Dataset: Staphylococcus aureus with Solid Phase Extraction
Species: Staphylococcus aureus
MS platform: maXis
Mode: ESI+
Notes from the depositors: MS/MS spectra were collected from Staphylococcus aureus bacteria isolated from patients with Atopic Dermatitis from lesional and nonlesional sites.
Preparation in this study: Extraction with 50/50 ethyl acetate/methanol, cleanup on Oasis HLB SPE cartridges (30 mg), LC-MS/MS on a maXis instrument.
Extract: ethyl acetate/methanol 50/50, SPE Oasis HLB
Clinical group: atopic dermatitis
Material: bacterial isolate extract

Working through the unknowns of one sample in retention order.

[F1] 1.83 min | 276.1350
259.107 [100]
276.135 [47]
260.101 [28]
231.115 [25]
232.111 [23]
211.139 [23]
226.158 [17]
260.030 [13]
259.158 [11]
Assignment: Tentatively Cyclo(S-Phe-S-Gln), NC(=O)CCC1NC(=O)C(Cc2ccccc2)NC1=O or a related isomer (C14H17N3O3, [M+H]+). Likely class: Carboxylic acids and derivatives. A better scan would help confirm this. Estimated probability 0.59.
Peaks:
- 259.107 = C14H15N2O3+ loss of NH3
- 260.101 = C13H14N3O3+ loss of CH4
- 276.135 = C14H18N3O3+ precursor
Structure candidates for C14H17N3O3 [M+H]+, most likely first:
- Cyclo(S-Phe-S-Gln), NC(=O)CCC1NC(=O)C(Cc2ccccc2)NC1=O (0.59)
- not listed (0.41)

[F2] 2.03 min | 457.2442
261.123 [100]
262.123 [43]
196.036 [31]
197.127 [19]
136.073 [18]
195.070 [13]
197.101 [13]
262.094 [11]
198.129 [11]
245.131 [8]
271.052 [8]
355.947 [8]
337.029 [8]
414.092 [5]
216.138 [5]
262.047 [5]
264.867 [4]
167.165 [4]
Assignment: Tentative formulas, best first: C24H33N4O5+, score 0.10. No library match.

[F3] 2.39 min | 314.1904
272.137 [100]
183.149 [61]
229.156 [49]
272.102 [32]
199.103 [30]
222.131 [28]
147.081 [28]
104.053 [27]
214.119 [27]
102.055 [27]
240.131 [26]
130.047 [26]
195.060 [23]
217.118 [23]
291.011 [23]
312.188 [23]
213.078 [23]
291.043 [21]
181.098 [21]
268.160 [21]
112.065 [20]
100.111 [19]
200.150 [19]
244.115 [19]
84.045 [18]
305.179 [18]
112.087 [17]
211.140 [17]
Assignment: By mass alone: 102.055 C4H8NO2+, 100.111 C6H14N+, 84.045 C4H6NO+. Often a marker: 84.045 (glutamate or glutamine fragment); isomers are possible. Formula: undetermined. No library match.

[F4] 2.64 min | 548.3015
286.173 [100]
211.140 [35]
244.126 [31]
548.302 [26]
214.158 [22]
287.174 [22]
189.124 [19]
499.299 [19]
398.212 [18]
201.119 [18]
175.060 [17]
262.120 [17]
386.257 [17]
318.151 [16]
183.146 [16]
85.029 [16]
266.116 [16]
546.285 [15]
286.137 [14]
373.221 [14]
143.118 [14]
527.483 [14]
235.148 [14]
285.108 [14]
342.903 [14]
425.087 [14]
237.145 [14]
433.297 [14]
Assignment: Likely formula C27H41N5O7 ([M+H]+, ion C27H42N5O7+). A better scan would help confirm this. Estimated probability 0.90.
Peaks:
- 85.029 = C4H5O2+
- 143.118 = C7H15N2O+
- 189.124 = C8H17N2O3+
- 211.140 = C6H19N4O4+
- 214.158 = C15H20N+
- 235.148 = C18H19+
- 266.116 = C17H16NO2+
- 318.151 = C14H24NO7+
- 398.212 = C20H32NO7+
- 548.302 = C27H42N5O7+ precursor
Structure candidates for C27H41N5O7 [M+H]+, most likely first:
- CC(C)CC(NC(=O)C1CCCN1C(=O)C(NC(=O)C(N)Cc1ccc(O)cc1)C(C)C)C(=O)NCC(=O)O (in silico) (0.06)
- CCC(C)C(NC(=O)C1CCCN1C(=O)C(NC(=O)C(N)Cc1ccc(O)cc1)C(C)C)C(=O)NCC(=O)O (in silico) (0.04)
- not listed (0.90)

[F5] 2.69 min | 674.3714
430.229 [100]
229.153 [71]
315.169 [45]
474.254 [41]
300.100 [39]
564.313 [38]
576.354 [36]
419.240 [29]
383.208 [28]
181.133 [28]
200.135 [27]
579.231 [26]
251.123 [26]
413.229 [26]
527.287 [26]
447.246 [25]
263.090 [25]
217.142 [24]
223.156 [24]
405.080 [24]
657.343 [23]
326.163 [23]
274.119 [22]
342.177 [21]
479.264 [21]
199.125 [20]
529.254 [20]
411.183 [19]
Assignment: Neutral losses: NH3 to 657.343. Formula: undetermined. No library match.

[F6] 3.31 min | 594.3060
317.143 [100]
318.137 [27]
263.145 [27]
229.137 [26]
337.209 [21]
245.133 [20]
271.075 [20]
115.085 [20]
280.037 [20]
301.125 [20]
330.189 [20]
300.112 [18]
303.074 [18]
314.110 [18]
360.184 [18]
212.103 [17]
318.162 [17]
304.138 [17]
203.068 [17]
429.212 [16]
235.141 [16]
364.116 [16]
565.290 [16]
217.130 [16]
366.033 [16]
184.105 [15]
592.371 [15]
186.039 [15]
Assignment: By mass alone: 115.085 C5H11N2O+. Formula: undetermined. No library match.

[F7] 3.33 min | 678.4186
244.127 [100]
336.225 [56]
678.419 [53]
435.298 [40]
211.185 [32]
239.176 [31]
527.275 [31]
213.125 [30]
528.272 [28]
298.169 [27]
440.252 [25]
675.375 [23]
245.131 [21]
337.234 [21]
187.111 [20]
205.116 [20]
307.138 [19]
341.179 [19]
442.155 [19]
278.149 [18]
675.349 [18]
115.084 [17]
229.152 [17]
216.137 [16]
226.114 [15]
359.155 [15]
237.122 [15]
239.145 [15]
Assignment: By mass alone: 115.084 C5H11N2O+. Formula: undetermined. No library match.

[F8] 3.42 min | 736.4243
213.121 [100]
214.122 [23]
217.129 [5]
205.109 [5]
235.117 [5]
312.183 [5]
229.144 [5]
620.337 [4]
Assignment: Formula: undetermined. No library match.
